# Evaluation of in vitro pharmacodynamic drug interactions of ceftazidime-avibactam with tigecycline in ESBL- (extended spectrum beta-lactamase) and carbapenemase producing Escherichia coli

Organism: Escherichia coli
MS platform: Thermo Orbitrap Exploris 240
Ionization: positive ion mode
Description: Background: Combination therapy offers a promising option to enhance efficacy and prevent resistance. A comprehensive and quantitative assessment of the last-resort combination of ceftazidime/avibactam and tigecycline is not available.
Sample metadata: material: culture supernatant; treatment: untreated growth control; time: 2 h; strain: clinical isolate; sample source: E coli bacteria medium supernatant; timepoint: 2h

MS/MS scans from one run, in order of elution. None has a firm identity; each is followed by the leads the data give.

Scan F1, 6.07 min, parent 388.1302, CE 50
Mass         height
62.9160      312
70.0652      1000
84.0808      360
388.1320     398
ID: Tentatively Thr-Val-Met, CSCCC(NC(=O)C(NC(=O)C(N)C(C)O)C(C)C)C(=O)O or a related isomer (C14H27N3O5S, [M+K]+). Another ion of the same compound would help confirm this.
Fragment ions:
m/z 70.0652 C4H8N+
m/z 84.0808 C5H10N+
m/z 388.1320 C14H27KN3O5S+ precursor

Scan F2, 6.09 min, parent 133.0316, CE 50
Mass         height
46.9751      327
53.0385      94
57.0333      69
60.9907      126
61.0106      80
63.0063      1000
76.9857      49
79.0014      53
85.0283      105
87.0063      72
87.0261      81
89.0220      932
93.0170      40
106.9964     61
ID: Composition C5H9O2S+; not identified further. Another ion of the same compound would help confirm this. Much of the strong signal is not assigned to this ion.

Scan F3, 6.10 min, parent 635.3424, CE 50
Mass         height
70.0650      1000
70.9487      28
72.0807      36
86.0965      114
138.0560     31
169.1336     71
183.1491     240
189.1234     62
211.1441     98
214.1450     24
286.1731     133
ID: Low-mass fragments fit 169.1336 C9H17N2O+, 86.0965 C5H12N+, 70.0650 C4H8N+.

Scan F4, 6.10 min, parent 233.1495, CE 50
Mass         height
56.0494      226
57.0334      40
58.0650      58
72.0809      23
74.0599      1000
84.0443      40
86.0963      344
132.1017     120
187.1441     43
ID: C10H21N2O4+; most likely C10H20N2O4 as [M+H]+. No structure assigned.
Ranked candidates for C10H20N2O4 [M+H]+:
0.30 Threonylleucine, CC(C)CC(NC(=O)C(N)C(C)O)C(=O)O
0.10 Thr-Ile, CCC(C)C(NC(=O)C(N)C(C)O)C(=O)O
0.60 other
Fragment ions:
m/z 56.0494 C3H6N+
m/z 57.0334 C3H5O+
m/z 58.0650 C3H8N+
m/z 74.0599 C3H8NO+
m/z 86.0963 C5H12N+
m/z 132.1017 C6H14NO2+
m/z 187.1441 C9H19N2O2+

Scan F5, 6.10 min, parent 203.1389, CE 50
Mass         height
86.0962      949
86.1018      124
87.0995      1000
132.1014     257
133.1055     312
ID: C9H19N2O3+; most likely C9H18N2O3 as [M+H]+. No structure assigned. Much of the strong signal is not assigned to this ion.

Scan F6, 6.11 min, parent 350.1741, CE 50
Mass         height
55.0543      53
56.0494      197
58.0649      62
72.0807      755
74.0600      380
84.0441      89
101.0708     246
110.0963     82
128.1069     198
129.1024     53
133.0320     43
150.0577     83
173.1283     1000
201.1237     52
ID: Tentatively Thr-Val-Met, CSCCC(NC(=O)C(NC(=O)C(N)C(C)O)C(C)C)C(=O)O or a related isomer (C14H27N3O5S, [M+H]+).
Ranked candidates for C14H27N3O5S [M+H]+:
0.68 Thr-Val-Met, CSCCC(NC(=O)C(NC(=O)C(N)C(C)O)C(C)C)C(=O)O
0.05 Val-Thr-Met, CSCCC(NC(=O)C(NC(=O)C(N)C(C)C)C(C)O)C(=O)O
0.27 other
Fragment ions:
m/z 55.0543 C4H7+
m/z 56.0494 C3H6N+
m/z 58.0649 C3H8N+
m/z 72.0807 C4H10N+
m/z 74.0600 C3H8NO+
m/z 84.0441 C4H6NO+
m/z 101.0708 C4H9N2O+
m/z 110.0963 C7H12N+
m/z 128.1069 C7H14NO+
m/z 129.1024 C6H13N2O+
m/z 133.0320 C5H9O2S+
m/z 150.0577 C5H12NO2S+
m/z 173.1283 C8H17N2O2+
m/z 201.1237 C9H17N2O3+

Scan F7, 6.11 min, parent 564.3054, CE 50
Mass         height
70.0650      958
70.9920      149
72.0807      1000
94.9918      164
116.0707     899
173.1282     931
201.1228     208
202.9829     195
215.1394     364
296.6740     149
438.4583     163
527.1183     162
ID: Low-mass fragments fit 173.1282 C8H17N2O2+, 116.0707 C5H10NO2+, 72.0807 C4H10N+, 70.0650 C4H8N+.

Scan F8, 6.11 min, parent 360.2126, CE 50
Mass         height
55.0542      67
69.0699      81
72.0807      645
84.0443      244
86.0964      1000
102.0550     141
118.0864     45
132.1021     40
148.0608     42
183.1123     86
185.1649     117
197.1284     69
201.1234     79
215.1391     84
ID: Tentatively Glu-Val-Leu, CC(C)CC(NC(=O)C(NC(=O)C(N)CCC(=O)O)C(C)C)C(=O)O or a related isomer (C16H29N3O6, [M+H]+).
Ranked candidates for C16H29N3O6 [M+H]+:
0.30 Glu-Val-Ile, CCC(C)C(NC(=O)C(NC(=O)C(N)CCC(=O)O)C(C)C)C(=O)O
0.10 Glu-Val-Leu, CC(C)CC(NC(=O)C(NC(=O)C(N)CCC(=O)O)C(C)C)C(=O)O
0.60 other
Fragment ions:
m/z 55.0542 C4H7+
m/z 69.0699 C5H9+
m/z 72.0807 C4H10N+
m/z 84.0443 C4H6NO+
m/z 86.0964 C5H12N+
m/z 102.0550 C4H8NO2+
m/z 118.0864 C5H12NO2+
m/z 148.0608 C5H10NO4+
m/z 183.1123 C9H15N2O2+
m/z 185.1649 C10H21N2O+
m/z 197.1284 C10H17N2O2+
m/z 201.1234 C9H17N2O3+
m/z 215.1391 C10H19N2O3+
